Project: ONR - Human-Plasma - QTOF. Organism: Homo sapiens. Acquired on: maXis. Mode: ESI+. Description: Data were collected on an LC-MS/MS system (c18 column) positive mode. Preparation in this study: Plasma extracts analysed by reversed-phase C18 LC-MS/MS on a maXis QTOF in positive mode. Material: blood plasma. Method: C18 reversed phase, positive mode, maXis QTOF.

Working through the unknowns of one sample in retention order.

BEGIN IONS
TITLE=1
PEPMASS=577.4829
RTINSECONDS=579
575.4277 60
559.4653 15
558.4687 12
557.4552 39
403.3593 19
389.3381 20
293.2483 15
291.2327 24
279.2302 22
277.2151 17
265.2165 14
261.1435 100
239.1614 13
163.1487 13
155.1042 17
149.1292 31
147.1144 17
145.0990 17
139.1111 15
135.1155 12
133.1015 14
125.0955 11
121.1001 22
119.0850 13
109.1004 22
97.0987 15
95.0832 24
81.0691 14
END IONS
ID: Best ion formula, uncertain: C36H65O5+.

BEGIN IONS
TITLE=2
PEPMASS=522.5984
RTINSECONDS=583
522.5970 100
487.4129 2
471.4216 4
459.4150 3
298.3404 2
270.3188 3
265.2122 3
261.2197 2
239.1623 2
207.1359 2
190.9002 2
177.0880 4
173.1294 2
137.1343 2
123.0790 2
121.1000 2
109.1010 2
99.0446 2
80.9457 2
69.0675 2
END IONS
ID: Composition C36H76N+; not identified further. This scan alone may not settle the call.

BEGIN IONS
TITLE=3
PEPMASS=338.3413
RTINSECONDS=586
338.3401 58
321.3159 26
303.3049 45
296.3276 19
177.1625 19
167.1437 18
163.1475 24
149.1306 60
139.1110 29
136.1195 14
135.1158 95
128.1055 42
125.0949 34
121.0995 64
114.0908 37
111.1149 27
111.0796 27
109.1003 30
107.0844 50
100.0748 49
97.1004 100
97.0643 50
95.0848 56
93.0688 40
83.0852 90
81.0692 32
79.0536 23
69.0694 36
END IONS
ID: C22H44NO+; most likely C22H43NO as [M+H]+. No structure assigned. Estimated probability 0.96.
Annotated peaks: m/z 69.0694 C5H9+; m/z 79.0536 C6H7+; m/z 81.0692 C6H9+; m/z 83.0852 C6H11+; m/z 93.0688 C7H9+; m/z 95.0848 C7H11+; m/z 97.0643 C6H9O+; m/z 97.1004 C7H13+; m/z 100.0748 C5H10NO+; m/z 107.0844 C8H11+; m/z 109.1003 C8H13+; m/z 111.0796 C7H11O+; m/z 111.1149 C8H15+; m/z 114.0908 C6H12NO+; m/z 121.0995 C9H13+; m/z 125.0949 C8H13O+; m/z 128.1055 C7H14NO+; m/z 135.1158 C10H15+; m/z 139.1110 C9H15O+ loss of C13H29N; m/z 149.1306 C11H17+ loss of C11H27NO; m/z 163.1475 C12H19+ loss of C10H25NO; m/z 177.1625 C13H21+ loss of C9H23NO; m/z 296.3276 C20H42N+ loss of C2H2O; m/z 338.3401 precursor

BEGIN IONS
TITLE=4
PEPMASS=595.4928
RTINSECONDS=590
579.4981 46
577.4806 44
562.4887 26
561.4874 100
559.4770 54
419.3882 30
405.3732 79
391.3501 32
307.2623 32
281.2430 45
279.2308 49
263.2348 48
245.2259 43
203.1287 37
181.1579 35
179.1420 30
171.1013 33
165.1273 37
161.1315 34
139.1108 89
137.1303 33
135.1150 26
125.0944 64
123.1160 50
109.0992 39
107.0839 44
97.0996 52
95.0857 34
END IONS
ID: Best ion formula, uncertain: C36H67O6+. This scan alone may not settle the call. Estimated probability 0.77.
Annotated peaks: m/z 95.0857 C7H11+; m/z 97.0996 C7H13+; m/z 107.0839 C8H11+; m/z 109.0992 C8H13+; m/z 123.1160 C9H15+; m/z 125.0944 C8H13O+; m/z 135.1150 C10H15+; m/z 137.1303 C10H17+; m/z 139.1108 C9H15O+; m/z 161.1315 C12H17+; m/z 165.1273 C11H17O+; m/z 171.1013 C9H15O3+; m/z 179.1420 C12H19O+; m/z 181.1579 C12H21O+; m/z 245.2259 C18H29+; m/z 263.2348 C18H31O+; m/z 279.2308 C18H31O2+; m/z 307.2623 C20H35O2+; m/z 419.3882 C28H51O2+ loss of C8H16O4; m/z 577.4806 C36H65O5+ loss of H2O

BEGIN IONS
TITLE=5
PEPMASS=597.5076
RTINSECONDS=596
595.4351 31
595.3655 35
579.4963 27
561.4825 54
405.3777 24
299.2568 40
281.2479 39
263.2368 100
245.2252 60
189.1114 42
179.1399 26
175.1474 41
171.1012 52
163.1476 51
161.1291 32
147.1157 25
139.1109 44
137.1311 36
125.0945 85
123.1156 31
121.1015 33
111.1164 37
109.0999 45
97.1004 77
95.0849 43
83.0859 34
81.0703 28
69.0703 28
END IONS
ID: Best ion formula, uncertain: C36H69O6+. This scan alone may not settle the call. Estimated probability 0.73.
Annotated peaks: m/z 69.0703 C5H9+; m/z 81.0703 C6H9+; m/z 83.0859 C6H11+; m/z 95.0849 C7H11+; m/z 97.1004 C7H13+; m/z 109.0999 C8H13+; m/z 111.1164 C8H15+; m/z 123.1156 C9H15+; m/z 125.0945 C8H13O+; m/z 137.1311 C10H17+; m/z 139.1109 C9H15O+; m/z 147.1157 C11H15+; m/z 163.1476 C12H19+; m/z 171.1012 C9H15O3+; m/z 175.1474 C13H19+; m/z 189.1114 C9H17O4+; m/z 245.2252 C18H29+; m/z 263.2368 C18H31O+; m/z 299.2568 C18H35O3+; m/z 561.4825 C36H65O4+ loss of 2 H2O; m/z 579.4963 C36H67O5+ loss of H2O

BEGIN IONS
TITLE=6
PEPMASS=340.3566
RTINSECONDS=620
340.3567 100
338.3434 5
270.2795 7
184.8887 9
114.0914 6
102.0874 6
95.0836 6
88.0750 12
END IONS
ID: Composition C22H46NO+; not identified further.

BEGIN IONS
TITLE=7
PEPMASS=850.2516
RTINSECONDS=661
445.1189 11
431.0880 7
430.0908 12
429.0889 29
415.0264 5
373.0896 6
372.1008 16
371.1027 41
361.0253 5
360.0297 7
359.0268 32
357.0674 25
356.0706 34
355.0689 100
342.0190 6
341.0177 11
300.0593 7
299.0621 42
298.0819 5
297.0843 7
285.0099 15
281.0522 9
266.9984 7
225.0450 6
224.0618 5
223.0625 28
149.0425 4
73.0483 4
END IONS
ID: Likely siloxane background ion. Estimated probability 0.95.

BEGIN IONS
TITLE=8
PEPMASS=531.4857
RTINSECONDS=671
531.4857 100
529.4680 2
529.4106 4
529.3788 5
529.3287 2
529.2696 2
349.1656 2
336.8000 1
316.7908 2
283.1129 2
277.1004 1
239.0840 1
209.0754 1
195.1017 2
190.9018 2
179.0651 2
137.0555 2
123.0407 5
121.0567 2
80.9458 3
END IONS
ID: Composition C32H64N2NaO2+; not identified further. This ion alone may not settle the call.

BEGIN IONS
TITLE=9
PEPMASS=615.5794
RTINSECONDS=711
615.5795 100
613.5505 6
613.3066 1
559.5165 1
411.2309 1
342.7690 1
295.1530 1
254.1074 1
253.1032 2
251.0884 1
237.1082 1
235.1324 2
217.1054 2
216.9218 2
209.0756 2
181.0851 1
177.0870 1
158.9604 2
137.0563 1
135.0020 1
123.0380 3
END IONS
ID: Composition C38H76N2NaO2+; not identified further. This ion alone may not settle the call.

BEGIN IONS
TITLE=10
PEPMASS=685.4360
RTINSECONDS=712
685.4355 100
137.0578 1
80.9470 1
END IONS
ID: Composition C42H63NaO4P+; not identified further. This ion alone may not settle the call.

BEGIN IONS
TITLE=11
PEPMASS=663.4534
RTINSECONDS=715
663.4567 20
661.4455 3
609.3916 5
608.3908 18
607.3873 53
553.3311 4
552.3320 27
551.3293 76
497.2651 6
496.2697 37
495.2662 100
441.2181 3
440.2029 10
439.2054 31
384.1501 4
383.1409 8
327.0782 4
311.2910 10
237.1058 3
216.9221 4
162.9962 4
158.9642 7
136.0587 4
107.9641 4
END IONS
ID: Likely Tris(2,4-di-tert-butylphenyl)phosphate, CC(C)(C)c1ccc(OP(=O)(Oc2ccc(C(C)(C)C)cc2C(C)(C)C)Oc2ccc(C(C)(C)C)cc2C(C)(C)C)c(C(C)(C)C)c1 (C42H63O4P, [M+H]+).

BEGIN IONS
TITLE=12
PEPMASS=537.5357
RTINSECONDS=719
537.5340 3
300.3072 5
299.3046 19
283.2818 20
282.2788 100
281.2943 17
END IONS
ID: [M+H]+ of C34H68N2O2; a weak lead is N-[2-(hexadecanoylamino)ethyl]hexadecanamide, CCCCCCCCCCCCCCCC(=O)NCCNC(=O)CCCCCCCCCCCCCCC or something close to it. Class: Fatty Acyls. Estimated probability 0.68.
Annotated peaks: m/z 281.2943 C18H37N2+; m/z 282.2788 C18H36NO+; m/z 299.3046 C18H39N2O+; m/z 537.5340 precursor
Candidates for C34H68N2O2 [M+H]+, with the chance of each: N-[2-(hexadecanoylamino)ethyl]hexadecanamide, CCCCCCCCCCCCCCCC(=O)NCCNC(=O)CCCCCCCCCCCCCCC (0.68); none of these (0.32)

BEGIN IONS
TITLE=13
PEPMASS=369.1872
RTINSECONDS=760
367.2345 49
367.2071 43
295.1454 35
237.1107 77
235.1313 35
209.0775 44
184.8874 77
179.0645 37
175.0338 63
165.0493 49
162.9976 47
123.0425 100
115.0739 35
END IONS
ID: Best ion formula, uncertain: C17H30NaO7+. This scan alone may not settle the call.

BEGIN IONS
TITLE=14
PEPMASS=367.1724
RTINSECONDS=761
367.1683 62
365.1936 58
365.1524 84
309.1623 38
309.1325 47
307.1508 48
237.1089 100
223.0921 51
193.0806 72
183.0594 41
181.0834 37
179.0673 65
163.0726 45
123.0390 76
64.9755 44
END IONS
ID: Best ion formula, uncertain: C17H28NaO7+. This scan alone may not settle the call. Estimated probability 0.68.
Annotated peaks: m/z 163.0726 C8H12NaO2+; m/z 179.0673 C8H12NaO3+ loss of C9H16O4; m/z 193.0806 C9H14NaO3+ loss of C8H14O4; m/z 223.0921 C10H16NaO4+ loss of C7H12O3; m/z 367.1683 precursor

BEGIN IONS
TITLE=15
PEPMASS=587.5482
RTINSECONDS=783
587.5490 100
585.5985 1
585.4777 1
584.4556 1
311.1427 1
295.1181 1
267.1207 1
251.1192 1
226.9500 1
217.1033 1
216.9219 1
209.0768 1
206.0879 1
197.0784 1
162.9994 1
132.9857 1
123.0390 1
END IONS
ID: Composition C36H72N2NaO2+; not identified further. This ion alone may not settle the call.

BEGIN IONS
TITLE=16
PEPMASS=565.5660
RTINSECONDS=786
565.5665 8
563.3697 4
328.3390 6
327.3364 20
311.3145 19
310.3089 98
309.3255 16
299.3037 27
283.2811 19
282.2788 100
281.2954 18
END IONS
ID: [M+H]+ of C36H72N2O2; a weak lead is N-[2-(hexadecanoylamino)ethyl]octadecanamide, CCCCCCCCCCCCCCCCCC(=O)NCCNC(=O)CCCCCCCCCCCCCCC or something close to it. Estimated probability 0.59.
Annotated peaks: m/z 282.2788 C18H36NO+; m/z 299.3037 C18H39N2O+; m/z 309.3255 C20H41N2+; m/z 310.3089 C20H40NO+; m/z 327.3364 C20H43N2O+; m/z 565.5665 precursor
Candidates for C36H72N2O2 [M+H]+, with the chance of each: N-[2-(hexadecanoylamino)ethyl]octadecanamide, CCCCCCCCCCCCCCCCCC(=O)NCCNC(=O)CCCCCCCCCCCCCCC (0.59); none of these (0.41)

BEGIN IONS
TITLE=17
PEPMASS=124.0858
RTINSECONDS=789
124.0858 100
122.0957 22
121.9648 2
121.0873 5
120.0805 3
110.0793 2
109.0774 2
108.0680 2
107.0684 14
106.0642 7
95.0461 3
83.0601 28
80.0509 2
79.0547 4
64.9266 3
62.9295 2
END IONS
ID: Best ion formula, uncertain: C6H10N3+.

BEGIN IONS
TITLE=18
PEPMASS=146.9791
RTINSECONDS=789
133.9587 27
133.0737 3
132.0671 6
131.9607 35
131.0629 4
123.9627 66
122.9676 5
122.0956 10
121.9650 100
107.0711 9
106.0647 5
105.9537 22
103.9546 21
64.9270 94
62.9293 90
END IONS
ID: Likely inorganic or metal-containing ion. Estimated probability 0.80.

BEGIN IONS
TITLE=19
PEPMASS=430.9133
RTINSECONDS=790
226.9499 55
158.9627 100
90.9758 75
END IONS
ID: Reads as salt cluster ion (C6H6O12Na7+). Estimated probability 0.84.
